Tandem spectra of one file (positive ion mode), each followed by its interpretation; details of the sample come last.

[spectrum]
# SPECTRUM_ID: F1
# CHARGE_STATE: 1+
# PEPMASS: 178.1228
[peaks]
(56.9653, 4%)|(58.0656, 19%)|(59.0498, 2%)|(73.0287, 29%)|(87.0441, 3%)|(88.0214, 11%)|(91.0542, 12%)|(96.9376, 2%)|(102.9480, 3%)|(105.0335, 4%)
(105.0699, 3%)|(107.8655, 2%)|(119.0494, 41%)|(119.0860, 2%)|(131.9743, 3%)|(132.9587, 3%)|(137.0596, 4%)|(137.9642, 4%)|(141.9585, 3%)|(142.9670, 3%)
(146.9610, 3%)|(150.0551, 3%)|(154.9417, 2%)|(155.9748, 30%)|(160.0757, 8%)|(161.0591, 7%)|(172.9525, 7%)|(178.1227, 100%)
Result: [M]+ of C11H16NO; best candidate, uncertain: trimethyl(phenacyl)azanium, C[N+](C)(C)CC(=O)c1ccccc1. RT = 1.6 min

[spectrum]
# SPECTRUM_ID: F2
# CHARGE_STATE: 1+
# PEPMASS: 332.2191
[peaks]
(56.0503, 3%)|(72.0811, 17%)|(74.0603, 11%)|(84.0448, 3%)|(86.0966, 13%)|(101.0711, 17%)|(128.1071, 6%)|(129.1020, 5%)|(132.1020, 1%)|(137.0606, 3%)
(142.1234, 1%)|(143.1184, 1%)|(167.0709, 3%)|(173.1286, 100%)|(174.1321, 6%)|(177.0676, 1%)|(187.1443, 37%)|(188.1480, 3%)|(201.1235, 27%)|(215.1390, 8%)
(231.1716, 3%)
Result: Ion C15H30N3O5+, likely [M+H]+ of C15H29N3O5; structure open. Estimated probability 0.98. RT = 1.6 min.
Chance of each structure for C15H29N3O5 [M+H]+: Thr-Val-Leu, CC(C)CC(NC(=O)C(NC(=O)C(N)C(C)O)C(C)C)C(=O)O (20%) | Thr-Val-Ile, CCC(C)C(NC(=O)C(NC(=O)C(N)C(C)O)C(C)C)C(=O)O (14%) | other (66%)
Assigned peaks: m/z 215.1390 C10H19N2O3+ | m/z 201.1235 C9H17N2O3+ | m/z 187.1443 C9H19N2O2+ | m/z 173.1286 C8H17N2O2+ | m/z 129.1020 C6H13N2O+ | m/z 128.1071 C7H14NO+ | m/z 101.0711 C4H9N2O+ | m/z 86.0966 C5H12N+ | m/z 74.0603 C3H8NO+ | m/z 72.0811 C4H10N+

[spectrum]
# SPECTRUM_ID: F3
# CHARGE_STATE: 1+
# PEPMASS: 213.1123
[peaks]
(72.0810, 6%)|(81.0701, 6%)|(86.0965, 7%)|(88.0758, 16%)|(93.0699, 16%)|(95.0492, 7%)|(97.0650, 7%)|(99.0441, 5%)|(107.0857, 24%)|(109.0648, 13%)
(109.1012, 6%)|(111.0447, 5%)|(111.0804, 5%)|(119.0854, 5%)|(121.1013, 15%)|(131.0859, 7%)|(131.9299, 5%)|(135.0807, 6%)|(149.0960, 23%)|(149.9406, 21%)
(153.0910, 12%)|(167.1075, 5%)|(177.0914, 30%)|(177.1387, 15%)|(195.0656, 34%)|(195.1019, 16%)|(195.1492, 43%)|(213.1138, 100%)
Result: Neutral losses: H2O to 195.1019, 2 H2O to 177.0914, C2H4O2 to 153.0910, CH2O2 + H2O to 149.0960. Small ions: 121.1013 C9H13+, 119.0854 C9H11+, 111.0447 C6H7O2+, 109.1012 C8H13+, 107.0857 C8H11+, 93.0699 C7H9+, 88.0758 C4H10NO+, 81.0701 C6H9+, 72.0810 C4H10N+. RT = 1.7 min

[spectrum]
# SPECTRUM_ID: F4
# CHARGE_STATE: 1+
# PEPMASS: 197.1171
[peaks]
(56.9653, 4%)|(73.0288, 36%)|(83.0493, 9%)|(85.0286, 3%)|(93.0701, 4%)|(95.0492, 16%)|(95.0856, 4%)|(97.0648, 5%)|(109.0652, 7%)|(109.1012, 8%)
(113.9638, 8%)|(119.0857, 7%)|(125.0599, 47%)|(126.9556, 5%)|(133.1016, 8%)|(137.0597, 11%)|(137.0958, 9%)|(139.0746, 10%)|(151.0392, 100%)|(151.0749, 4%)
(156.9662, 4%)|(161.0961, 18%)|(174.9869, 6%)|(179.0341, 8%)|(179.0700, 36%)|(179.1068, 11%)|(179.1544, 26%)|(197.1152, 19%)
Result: Ion formula C11H17O3+; adduct and structure open. RT = 1.6 min

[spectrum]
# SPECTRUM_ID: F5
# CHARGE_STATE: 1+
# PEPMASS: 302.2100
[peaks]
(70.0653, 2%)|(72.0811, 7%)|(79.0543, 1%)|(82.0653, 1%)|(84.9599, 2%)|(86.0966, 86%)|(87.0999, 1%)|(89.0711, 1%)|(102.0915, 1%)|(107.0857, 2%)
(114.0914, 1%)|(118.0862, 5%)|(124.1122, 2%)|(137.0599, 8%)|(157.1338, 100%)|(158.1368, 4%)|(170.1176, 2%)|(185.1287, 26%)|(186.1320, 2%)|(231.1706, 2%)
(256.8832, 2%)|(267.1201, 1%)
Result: Small ions: 118.0862 C5H12NO2+, 86.0966 C5H12N+, 72.0811 C4H10N+. RT = 1.6 min

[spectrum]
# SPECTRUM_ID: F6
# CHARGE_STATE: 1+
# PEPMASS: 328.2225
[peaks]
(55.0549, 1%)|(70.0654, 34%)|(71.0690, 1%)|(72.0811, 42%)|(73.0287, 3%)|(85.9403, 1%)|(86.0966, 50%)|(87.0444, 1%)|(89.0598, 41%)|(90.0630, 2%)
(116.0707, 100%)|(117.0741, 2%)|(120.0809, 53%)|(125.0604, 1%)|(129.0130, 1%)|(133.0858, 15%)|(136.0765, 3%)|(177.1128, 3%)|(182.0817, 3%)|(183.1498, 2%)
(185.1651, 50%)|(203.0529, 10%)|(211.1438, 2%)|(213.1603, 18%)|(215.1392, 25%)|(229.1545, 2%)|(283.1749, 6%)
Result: Tentatively Leu-Val-Pro, CC(C)CC(N)C(=O)NC(C(=O)N1CCCC1C(=O)O)C(C)C or a related isomer (C16H29N3O4, [M+H]+). Estimated probability 0.52. RT = 1.6 min.
Chance of each structure for C16H29N3O4 [M+H]+: Ile-Val-Pro, CCC(C)C(N)C(=O)NC(C(=O)N1CCCC1C(=O)O)C(C)C (10%) | Val-Ile-Pro, CCC(C)C(NC(=O)C(N)C(C)C)C(=O)N1CCCC1C(=O)O (8%) | Leu-Val-Pro, CC(C)CC(N)C(=O)NC(C(=O)N1CCCC1C(=O)O)C(C)C (6%) | Val-Leu-Pro, CC(C)CC(NC(=O)C(N)C(C)C)C(=O)N1CCCC1C(=O)O (4%) | other (72%)
Assigned peaks: m/z 215.1392 C10H19N2O3+ | m/z 213.1603 C11H21N2O2+ | m/z 185.1651 C10H21N2O+ | m/z 120.0809 C8H10N+ | m/z 116.0707 C5H10NO2+ | m/z 86.0966 C5H12N+ | m/z 72.0811 C4H10N+ | m/z 70.0654 C4H8N+

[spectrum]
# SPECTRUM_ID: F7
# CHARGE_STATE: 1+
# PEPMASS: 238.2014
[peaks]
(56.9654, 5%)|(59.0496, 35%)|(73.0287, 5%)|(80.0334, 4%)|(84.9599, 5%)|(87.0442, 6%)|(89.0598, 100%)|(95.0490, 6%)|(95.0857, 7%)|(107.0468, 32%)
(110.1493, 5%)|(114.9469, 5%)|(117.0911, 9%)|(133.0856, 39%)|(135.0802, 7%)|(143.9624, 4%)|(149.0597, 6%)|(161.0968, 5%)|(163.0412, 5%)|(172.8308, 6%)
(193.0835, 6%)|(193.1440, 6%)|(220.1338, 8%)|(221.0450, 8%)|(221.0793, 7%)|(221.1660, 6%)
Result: Best ion formula, uncertain: C11H28NO4+. A better scan would help confirm this. Estimated probability 0.77. RT = 1.7 min.
Assigned peaks: m/z 193.1440 C9H21O4+ (loss of C2H7N) | m/z 117.0911 C6H13O2+ | m/z 95.0857 C7H11+ | m/z 95.0490 C6H7O+ | m/z 89.0598 C4H9O2+ | m/z 87.0442 C4H7O2+ | m/z 80.0334 CH6NO3+ | m/z 73.0287 C3H5O2+ | m/z 59.0496 C3H7O+

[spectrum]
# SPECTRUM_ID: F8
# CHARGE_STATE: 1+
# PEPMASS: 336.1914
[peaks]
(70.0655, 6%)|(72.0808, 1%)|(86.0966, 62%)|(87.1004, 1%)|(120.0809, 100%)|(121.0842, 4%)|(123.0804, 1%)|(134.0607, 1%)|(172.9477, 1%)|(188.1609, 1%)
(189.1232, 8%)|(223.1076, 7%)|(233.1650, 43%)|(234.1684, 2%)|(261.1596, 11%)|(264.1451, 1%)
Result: Tentatively Leu-Phe-Gly, CC(C)CC(N)C(=O)NC(Cc1ccccc1)C(=O)NCC(=O)O or a related isomer (C17H25N3O4, [M+H]+). Likely class: Polypeptides. Estimated probability 0.52. RT = 1.7 min.
Chance of each structure for C17H25N3O4 [M+H]+: Leu-Phe-Gly, CC(C)CC(N)C(=O)NC(Cc1ccccc1)C(=O)NCC(=O)O (38%) | Ile-Phe-Gly, CCC(C)C(N)C(=O)NC(Cc1ccccc1)C(=O)NCC(=O)O (7%) | other (55%)
Assigned peaks: m/z 261.1596 C15H21N2O2+ (loss of C2H5NO2) | m/z 233.1650 C14H21N2O+ | m/z 223.1076 C11H15N2O3+ | m/z 189.1232 C8H17N2O3+ | m/z 120.0809 C8H10N+ | m/z 86.0966 C5H12N+ | m/z 70.0655 C4H8N+

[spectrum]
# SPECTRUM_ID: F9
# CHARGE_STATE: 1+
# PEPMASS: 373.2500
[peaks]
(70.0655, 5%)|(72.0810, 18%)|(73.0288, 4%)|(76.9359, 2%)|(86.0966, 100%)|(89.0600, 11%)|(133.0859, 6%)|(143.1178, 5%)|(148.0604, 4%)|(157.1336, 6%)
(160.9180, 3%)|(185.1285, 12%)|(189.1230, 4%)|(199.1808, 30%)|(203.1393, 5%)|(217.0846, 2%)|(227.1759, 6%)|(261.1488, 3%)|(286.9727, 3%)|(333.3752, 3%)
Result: Small ions: 89.0600 C4H9O2+, 86.0966 C5H12N+, 72.0810 C4H10N+, 70.0655 C4H8N+. Candidate ion formulas, none certain: C22H33N2O3+ (82% of fragment height). RT = 1.5 min

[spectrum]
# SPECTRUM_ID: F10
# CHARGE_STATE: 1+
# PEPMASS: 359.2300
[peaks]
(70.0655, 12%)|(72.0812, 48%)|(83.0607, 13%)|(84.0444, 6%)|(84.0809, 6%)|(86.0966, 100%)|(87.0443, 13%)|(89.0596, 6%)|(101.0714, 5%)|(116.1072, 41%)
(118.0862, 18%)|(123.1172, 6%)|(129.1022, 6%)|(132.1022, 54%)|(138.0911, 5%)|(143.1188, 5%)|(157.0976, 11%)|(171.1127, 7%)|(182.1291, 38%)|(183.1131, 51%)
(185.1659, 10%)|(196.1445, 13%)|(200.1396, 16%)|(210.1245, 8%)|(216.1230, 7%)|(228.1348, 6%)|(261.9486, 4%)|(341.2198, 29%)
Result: Ion C16H31N4O5+, likely [M+H]+ of C16H30N4O5; structure open. A better scan would help confirm this. Estimated probability 0.89. RT = 1.6 min.
Chance of each structure for C16H30N4O5 [M+H]+: Gln-Val-Leu, CC(C)CC(NC(=O)C(NC(=O)C(N)CCC(N)=O)C(C)C)C(=O)O (14%) | Gln-Val-Ile, CCC(C)C(NC(=O)C(NC(=O)C(N)CCC(N)=O)C(C)C)C(=O)O (8%) | Gln-Leu-Val, CC(C)CC(NC(=O)C(N)CCC(N)=O)C(=O)NC(C(=O)O)C(C)C (4%) | other (74%)
Assigned peaks: m/z 341.2198 C16H29N4O4+ (loss of H2O) | m/z 228.1348 C10H18N3O3+ | m/z 216.1230 C10H18NO4+ | m/z 210.1245 C10H16N3O2+ | m/z 200.1396 C9H18N3O2+ | m/z 196.1445 C10H18N3O+ | m/z 185.1659 C10H21N2O+ | m/z 183.1131 C9H15N2O2+ | m/z 182.1291 C9H16N3O+ | m/z 171.1127 C8H15N2O2+ | m/z 157.0976 C7H13N2O2+ | m/z 143.1188 C7H15N2O+ | m/z 138.0911 C8H12NO+ | m/z 132.1022 C6H14NO2+ | m/z 129.1022 C6H13N2O+ | m/z 123.1172 C9H15+ | m/z 118.0862 C5H12NO2+ | m/z 116.1072 C6H14NO+ | m/z 101.0714 C4H9N2O+ | m/z 89.0596 C4H9O2+ | m/z 87.0443 C4H7O2+ | m/z 86.0966 C5H12N+ | m/z 84.0809 C5H10N+ | m/z 84.0444 C4H6NO+ | m/z 83.0607 C4H7N2+ | m/z 72.0812 C4H10N+ | m/z 70.0655 C4H8N+

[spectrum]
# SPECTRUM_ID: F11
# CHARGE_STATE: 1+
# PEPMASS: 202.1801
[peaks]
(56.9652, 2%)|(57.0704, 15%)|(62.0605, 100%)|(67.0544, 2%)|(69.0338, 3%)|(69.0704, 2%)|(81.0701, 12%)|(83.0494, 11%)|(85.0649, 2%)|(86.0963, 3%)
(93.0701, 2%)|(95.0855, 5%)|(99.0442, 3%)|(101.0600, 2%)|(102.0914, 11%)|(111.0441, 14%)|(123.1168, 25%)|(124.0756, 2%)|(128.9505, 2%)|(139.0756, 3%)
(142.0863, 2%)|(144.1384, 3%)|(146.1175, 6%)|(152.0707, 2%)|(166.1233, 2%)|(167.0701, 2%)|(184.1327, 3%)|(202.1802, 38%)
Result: Likely 4-Hydroxy-1-(2-hydroxyethyl)-2,2,6,6-tetramethylpiperidine, CC1(C)CC(O)CC(C)(C)N1CCO (C11H23NO2, [M+H]+). Estimated probability 0.82. RT = 1.5 min.
Chance of each structure for C11H23NO2 [M+H]+: 4-Hydroxy-1-(2-hydroxyethyl)-2,2,6,6-tetramethylpiperidine, CC1(C)CC(O)CC(C)(C)N1CCO (82%) | other (18%)
Assigned peaks: m/z 202.1802 C11H24NO2+ (precursor) | m/z 146.1175 C7H16NO2+ (loss of C4H8) | m/z 123.1168 C9H15+ (loss of C2H9NO2) | m/z 102.0914 C5H12NO+ | m/z 95.0855 C7H11+ | m/z 83.0494 C5H7O+ | m/z 81.0701 C6H9+ | m/z 62.0605 C2H8NO+ | m/z 57.0704 C4H9+

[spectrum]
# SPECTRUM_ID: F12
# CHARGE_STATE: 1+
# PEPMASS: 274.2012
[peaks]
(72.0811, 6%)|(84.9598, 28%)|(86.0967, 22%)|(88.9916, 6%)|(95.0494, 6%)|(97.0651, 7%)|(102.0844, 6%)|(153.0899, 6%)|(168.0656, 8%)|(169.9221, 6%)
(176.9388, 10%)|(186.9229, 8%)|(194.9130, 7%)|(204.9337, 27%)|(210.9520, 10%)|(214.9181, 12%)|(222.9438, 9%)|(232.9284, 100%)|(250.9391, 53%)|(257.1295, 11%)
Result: Reads as inorganic or metal-containing ion. Estimated probability 0.80. RT = 1.6 min

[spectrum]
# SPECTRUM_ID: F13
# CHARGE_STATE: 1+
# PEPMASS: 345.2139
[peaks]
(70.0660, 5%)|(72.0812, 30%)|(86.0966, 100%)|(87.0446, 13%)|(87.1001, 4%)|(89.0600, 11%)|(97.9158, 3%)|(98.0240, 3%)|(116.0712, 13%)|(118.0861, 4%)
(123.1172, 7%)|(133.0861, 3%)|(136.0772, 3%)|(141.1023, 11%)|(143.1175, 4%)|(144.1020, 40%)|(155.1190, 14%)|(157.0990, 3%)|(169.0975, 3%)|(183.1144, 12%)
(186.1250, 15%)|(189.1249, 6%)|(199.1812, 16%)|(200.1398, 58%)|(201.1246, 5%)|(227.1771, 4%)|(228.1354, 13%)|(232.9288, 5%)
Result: Ion C15H29N4O5+, likely [M+H]+ of C15H28N4O5; structure open. Estimated probability 0.89. RT = 1.5 min.
Assigned peaks: m/z 228.1354 C10H18N3O3+ | m/z 201.1246 C9H17N2O3+ | m/z 200.1398 C9H18N3O2+ | m/z 199.1812 C11H23N2O+ | m/z 155.1190 C8H15N2O+ | m/z 144.1020 C7H14NO2+ | m/z 143.1175 C7H15N2O+ | m/z 141.1023 C7H13N2O+ | m/z 123.1172 C9H15+ | m/z 118.0861 C5H12NO2+ | m/z 116.0712 C5H10NO2+ | m/z 89.0600 C4H9O2+ | m/z 87.0446 C4H7O2+ | m/z 86.0966 C5H12N+ | m/z 72.0812 C4H10N+ | m/z 70.0660 C4H8N+

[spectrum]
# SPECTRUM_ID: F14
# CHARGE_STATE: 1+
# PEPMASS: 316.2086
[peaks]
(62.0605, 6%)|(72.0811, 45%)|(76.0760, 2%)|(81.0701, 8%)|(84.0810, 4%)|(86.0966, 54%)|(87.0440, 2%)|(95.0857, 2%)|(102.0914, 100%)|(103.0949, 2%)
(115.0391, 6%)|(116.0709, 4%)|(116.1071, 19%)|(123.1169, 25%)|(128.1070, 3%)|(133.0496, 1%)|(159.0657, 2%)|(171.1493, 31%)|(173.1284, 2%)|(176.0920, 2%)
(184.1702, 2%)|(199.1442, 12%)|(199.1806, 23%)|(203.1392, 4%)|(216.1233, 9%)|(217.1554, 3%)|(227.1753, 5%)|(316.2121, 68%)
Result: Small ions: 123.1169 C9H15+, 115.0391 C5H7O3+, 86.0966 C5H12N+, 81.0701 C6H9+, 72.0811 C4H10N+, 62.0605 C2H8NO+. RT = 1.5 min

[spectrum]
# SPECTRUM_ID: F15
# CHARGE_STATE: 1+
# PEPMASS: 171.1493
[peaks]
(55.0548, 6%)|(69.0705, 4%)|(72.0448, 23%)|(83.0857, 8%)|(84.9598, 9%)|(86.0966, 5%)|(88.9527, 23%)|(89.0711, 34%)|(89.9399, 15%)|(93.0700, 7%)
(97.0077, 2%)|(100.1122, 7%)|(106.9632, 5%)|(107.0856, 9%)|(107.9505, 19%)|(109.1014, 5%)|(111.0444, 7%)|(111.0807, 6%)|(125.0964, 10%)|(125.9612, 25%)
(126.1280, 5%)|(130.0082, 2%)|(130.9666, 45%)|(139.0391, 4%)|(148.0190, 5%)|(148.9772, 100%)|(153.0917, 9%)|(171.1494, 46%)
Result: Best ion formula, uncertain: C9H19N2O+. Much of the strong signal is not assigned to this ion. RT = 1.6 min

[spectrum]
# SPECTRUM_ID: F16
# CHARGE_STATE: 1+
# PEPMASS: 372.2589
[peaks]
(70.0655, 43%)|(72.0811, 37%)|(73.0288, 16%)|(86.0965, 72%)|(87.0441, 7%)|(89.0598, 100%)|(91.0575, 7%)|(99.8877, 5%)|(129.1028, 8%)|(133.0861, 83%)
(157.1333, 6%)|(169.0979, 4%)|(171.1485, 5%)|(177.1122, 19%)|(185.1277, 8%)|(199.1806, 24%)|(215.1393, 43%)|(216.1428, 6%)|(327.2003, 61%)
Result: Best ion formula, uncertain: C16H38NO8+. A better scan would help confirm this. Estimated probability 0.79. RT = 1.6 min.
Assigned peaks: m/z 327.2003 C14H31O8+ (loss of C2H7N) | m/z 177.1122 C8H17O4+ | m/z 133.0861 C6H13O3+ | m/z 89.0598 C4H9O2+ | m/z 87.0441 C4H7O2+ | m/z 86.0965 C5H12N+ | m/z 73.0288 C3H5O2+ | m/z 72.0811 C4H10N+ | m/z 70.0655 C4H8N+

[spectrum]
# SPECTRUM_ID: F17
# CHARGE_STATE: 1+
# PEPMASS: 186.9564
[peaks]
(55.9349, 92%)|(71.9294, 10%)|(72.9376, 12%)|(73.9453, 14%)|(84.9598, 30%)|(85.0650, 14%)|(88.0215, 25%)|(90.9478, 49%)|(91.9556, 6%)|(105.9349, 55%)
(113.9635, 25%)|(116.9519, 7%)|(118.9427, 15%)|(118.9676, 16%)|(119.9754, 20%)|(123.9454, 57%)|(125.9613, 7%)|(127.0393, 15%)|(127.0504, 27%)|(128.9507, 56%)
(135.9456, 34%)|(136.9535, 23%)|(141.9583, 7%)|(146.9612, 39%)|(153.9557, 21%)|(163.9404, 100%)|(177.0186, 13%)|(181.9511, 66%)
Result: Reads as inorganic or metal-containing ion. Estimated probability 0.80. RT = 1.6 min

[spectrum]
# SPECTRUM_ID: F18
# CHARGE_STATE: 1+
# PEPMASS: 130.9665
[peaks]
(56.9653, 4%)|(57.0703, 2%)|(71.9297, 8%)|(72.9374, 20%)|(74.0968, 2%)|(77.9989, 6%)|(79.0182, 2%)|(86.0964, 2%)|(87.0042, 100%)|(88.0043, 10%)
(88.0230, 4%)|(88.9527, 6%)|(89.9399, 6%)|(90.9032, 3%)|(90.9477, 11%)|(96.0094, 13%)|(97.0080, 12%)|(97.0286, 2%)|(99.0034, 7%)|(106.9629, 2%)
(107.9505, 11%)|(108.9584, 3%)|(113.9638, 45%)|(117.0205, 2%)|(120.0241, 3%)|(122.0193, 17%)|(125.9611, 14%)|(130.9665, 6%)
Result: Probably not a sample metabolite as such: iron adduct ion, FeC2H5NO2+. Estimated probability 0.97. RT = 1.6 min

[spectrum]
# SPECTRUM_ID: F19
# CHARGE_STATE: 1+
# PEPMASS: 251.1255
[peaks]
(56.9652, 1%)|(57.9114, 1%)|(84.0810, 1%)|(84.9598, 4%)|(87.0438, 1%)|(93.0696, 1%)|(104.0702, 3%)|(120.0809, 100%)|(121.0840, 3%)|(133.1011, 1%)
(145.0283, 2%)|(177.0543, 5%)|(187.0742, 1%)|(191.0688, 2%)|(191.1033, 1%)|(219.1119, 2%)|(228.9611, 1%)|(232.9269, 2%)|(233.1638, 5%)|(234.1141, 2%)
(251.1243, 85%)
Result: Small ions: 120.0809 C8H10N+. RT = 1.7 min

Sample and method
Source given for the study: environmental samples
Instrument: Q Exactive
Preparation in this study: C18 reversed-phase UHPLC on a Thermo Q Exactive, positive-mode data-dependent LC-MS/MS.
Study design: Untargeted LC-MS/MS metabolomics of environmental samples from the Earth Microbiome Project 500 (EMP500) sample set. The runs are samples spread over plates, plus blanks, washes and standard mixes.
Sample: method: C18 reversed-phase UHPLC, Q Exactive, positive mode
Study: EMP 500 Metabolomics
Repository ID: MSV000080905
